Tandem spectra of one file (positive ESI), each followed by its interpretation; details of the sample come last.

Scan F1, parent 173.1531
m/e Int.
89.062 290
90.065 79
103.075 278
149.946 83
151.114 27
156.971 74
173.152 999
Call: Ion formula C10H21O2+; adduct and structure open. A better scan would help confirm this. Elutes at 5.5 min.

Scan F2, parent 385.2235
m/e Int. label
89.060 55 C4H9O2+
133.087 49 C6H13O3+
151.098 444 C6H15O4+
152.101 28
243.234 25
282.280 94
305.270 999 C17H37O4+ (loss of SO3)
306.276 162
Call: [M+H]+ of C17H36O7S; a weak lead is 2-[2-(2-undecoxyethoxy)ethoxy]ethyl hydrogen sulfate, CCCCCCCCCCCOCCOCCOCCOS(=O)(=O)O or something close to it. Likely class: Organic sulfuric acids and derivatives. Elutes at 5.6 min.
Candidates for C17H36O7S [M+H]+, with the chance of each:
- 62% 2-[2-(2-undecoxyethoxy)ethoxy]ethyl hydrogen sulfate, CCCCCCCCCCCOCCOCCOCCOS(=O)(=O)O
- 38% other

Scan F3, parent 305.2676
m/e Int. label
79.064 29
85.104 114
89.060 224
99.081 79 C6H11O+
107.073 45
111.114 41
112.048 52
133.083 211
134.179 22
151.098 999 C6H15O4+ (loss of C11H22)
152.097 75
153.099 37
155.001 34
155.182 127
195.100 54
199.200 62
201.176 59
208.138 81
243.229 91
263.197 40
279.192 33
305.268 511 C17H37O4+ (precursor)
Call: C17H37O4+; most likely C17H36O4 as [M+H]+. No structure assigned. Likely class: Organooxygen compounds. A better scan would help confirm this. Elutes at 5.6 min.
Candidates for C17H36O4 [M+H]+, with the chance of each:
- 33% 2-[2-(2-undecoxyethoxy)ethoxy]ethanol, CCCCCCCCCCCOCCOCCOCCO
- 67% other

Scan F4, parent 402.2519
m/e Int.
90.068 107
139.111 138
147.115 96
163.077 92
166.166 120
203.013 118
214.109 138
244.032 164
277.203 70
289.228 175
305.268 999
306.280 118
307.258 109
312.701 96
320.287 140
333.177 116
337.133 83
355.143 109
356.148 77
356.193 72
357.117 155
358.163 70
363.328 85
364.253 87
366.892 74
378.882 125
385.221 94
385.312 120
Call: Ion formula probably C17H40NO7S+. A better scan would help confirm this. Elutes at 5.6 min.

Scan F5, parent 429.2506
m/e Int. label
89.060 38
133.086 56 C6H13O3+
195.123 219 C8H19O5+
349.294 999 C19H41O5+ (loss of SO3)
350.298 198
Call: [M+H]+ of C19H40O8S; a weak lead is CCCCCCCCCCCOCCOCCOCCOCCOS(=O)(=O)O or something close to it. Likely class: Organic sulfuric acids and derivatives. Elutes at 5.6 min.
Candidates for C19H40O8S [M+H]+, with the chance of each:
- 54% CCCCCCCCCCCOCCOCCOCCOCCOS(=O)(=O)O
- 46% other

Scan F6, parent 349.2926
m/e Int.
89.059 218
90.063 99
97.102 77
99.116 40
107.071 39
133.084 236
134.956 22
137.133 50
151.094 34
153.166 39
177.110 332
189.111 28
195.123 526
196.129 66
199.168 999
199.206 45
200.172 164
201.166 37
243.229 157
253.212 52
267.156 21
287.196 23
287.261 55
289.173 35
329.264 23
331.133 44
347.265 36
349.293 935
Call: C19H41O5+; most likely C19H40O5 as [M+H]+. No structure assigned. Elutes at 5.6 min.

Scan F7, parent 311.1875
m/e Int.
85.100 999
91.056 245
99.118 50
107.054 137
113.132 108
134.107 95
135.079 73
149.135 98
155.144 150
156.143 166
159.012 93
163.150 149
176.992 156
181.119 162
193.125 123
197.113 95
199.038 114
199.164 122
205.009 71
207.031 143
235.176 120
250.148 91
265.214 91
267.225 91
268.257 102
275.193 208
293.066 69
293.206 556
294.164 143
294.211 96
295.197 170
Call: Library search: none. Formula: undetermined. Fragments with one fitting formula: 155.144 C10H19O+, 113.132 C8H17+, 85.100 C6H13+. Elutes at 5.7 min.

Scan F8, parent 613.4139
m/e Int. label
133.085 58 C6H13O3+
177.111 45 C8H17O4+
199.168 999 C12H23O2+
200.171 126
221.140 25
331.245 25
613.412 151 C30H61O12+ (precursor)
Call: Tentatively CCCCCCCCCC(=O)OCCOCCOCCOCCOCCOCCOCCOCCOCCOCCO (C30H60O12, [M+H]+). Likely class: Fatty Acyls. Elutes at 5.7 min.
Candidates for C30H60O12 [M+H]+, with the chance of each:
- 70% CCCCCCCCCC(=O)OCCOCCOCCOCCOCCOCCOCCOCCOCCOCCO
- 30% other

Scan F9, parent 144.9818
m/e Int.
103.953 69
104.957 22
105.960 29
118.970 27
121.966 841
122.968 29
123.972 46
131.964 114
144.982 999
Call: Likely inorganic or metal-containing ion. Elutes at 5.7 min.

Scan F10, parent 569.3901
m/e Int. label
115.078 39
133.083 54
145.098 36
146.084 51
177.115 93
184.072 28
199.169 999 C12H23O2+
200.173 158
203.171 44
243.202 47
253.119 31
269.197 86
275.063 27
285.305 44
296.148 37
309.205 26
331.239 40
339.152 24
351.156 32
353.210 50
393.318 30
399.214 24
415.237 42
419.304 50
488.222 21
491.265 55
499.193 28
507.202 49
549.353 26
562.301 46
Call: Tentatively CCCCCCCCCC(=O)OCCOCCOCCOCCOCCOCCOCCOCCOCCO (C28H56O11, [M+H]+). A better scan would help confirm this. Elutes at 5.7 min.
Candidates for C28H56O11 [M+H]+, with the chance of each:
- 62% CCCCCCCCCC(=O)OCCOCCOCCOCCOCCOCCOCCOCCOCCO
- 38% other

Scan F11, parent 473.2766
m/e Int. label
89.060 68 C4H9O2+
133.086 70 C6H13O3+
177.110 42 C8H17O4+
193.928 31
211.930 109
218.927 31
229.939 42
239.150 126 C10H23O6+
240.154 27
253.145 22
269.160 47 C11H25O7+
287.169 26
367.133 24
387.148 33
389.269 23
393.322 999 C21H45O6+ (loss of SO3)
394.327 240
395.324 55
426.162 32
430.694 32
432.159 27
437.203 23
448.181 21
473.274 112 C21H45O9S+ (precursor)
Call: Ion formula probably C21H45O9S+. This ion alone may not settle the call. Elutes at 5.7 min.

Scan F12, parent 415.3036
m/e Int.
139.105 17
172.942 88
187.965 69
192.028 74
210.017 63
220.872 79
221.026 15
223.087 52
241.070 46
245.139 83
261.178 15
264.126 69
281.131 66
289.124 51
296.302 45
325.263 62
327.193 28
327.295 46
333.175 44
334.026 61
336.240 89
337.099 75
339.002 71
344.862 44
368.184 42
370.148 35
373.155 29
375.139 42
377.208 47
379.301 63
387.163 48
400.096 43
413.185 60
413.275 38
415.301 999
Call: Ion formula C21H44NaO6+; adduct and structure open. This ion alone may not settle the call. Elutes at 5.7 min.

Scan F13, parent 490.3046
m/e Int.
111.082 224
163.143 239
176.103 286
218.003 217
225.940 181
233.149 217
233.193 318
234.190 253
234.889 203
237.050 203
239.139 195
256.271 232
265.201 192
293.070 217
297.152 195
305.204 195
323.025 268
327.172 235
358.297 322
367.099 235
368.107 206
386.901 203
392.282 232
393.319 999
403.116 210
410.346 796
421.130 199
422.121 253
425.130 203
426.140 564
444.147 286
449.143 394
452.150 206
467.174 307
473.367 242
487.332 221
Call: Ion formula C21H48NO9S+; adduct and structure open. A better scan would help confirm this. Elutes at 5.7 min.

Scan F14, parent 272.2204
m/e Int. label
90.055 999 C3H8NO2+ (loss of C12H22O)
91.059 34
183.172 52
272.221 880 C15H30NO3+ (precursor)
Call: [M+H]+ of C15H29NO3; probably 2-(dodecanoylamino)propanoic acid, CCCCCCCCCCCC(=O)NC(C)C(=O)O or a near isomer. Likely class: Carboxylic acids and derivatives. Elutes at 5.8 min.
Candidates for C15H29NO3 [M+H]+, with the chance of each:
- 40% 2-(dodecanoylamino)propanoic acid, CCCCCCCCCCCC(=O)NC(C)C(=O)O
- 17% N-Dodecanoyl-N-methylglycine, CCCCCCCCCCCC(=O)N(C)CC(=O)O
- 43% other

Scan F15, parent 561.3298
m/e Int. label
89.064 52
125.139 52
133.085 251 C6H13O3+
169.011 35
177.113 212 C8H17O4+
193.081 36
221.134 46 C14H21S+
227.204 55
233.064 35
243.236 112
259.202 51
277.217 57
284.172 60
309.192 43 C14H29O7+
327.203 264 C14H31O8+
332.284 61
359.220 36
375.209 67
375.235 38
393.323 44 C21H45O6+ (loss of C4H8O5S)
394.337 60
421.205 50
441.260 42
461.198 42
470.303 36
479.256 58
481.307 36
481.372 999 C25H53O8+ (loss of SO3)
482.374 279
483.371 50
502.275 47
503.316 37
540.314 36
542.376 54
559.306 44
561.324 125 C25H53O11S+ (precursor)
Call: Ion formula probably C25H53O11S+. This ion alone may not settle the call. Elutes at 5.8 min.

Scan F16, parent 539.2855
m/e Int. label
87.045 203 C4H7O2+
103.035 166
167.103 84 C8H16NaO2+
177.104 148
187.115 168 C10H19OS+
192.100 116
203.134 125
227.199 105 C14H27O2+
230.982 123 C4H7O9S+
245.045 137
247.831 84
249.029 86
252.139 75
259.111 77
272.220 109
293.204 121
297.238 187 C16H34NaO3+
337.113 77
337.204 89 C16H33O5S+
372.913 168
403.239 86
415.175 77
419.168 89
433.344 96
433.945 77
447.335 80
450.143 98
457.304 105 C21H45O10+ (loss of C2H3NaS)
457.899 80
459.250 116
459.327 999 C23H48NaO7+ (loss of SO3)
460.324 260
461.334 178
517.187 112
525.390 200
537.267 77
Call: C23H48NaO10S+; most likely C23H48O10S as [M+Na]+. No structure assigned. Likely class: Organic sulfuric acids and derivatives. This ion alone may not settle the call. Elutes at 5.8 min.

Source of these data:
Sample origin: Homo sapiens
Mass spectrometer: maXis
Preparation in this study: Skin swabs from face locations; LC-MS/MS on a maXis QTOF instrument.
Treatment: Colgate facial cleanser
Time: day 14, 88 hours after use
Material: facial skin swab
Project: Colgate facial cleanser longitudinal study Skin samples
Tags: Facial cleanser, skin, temporal
Accession: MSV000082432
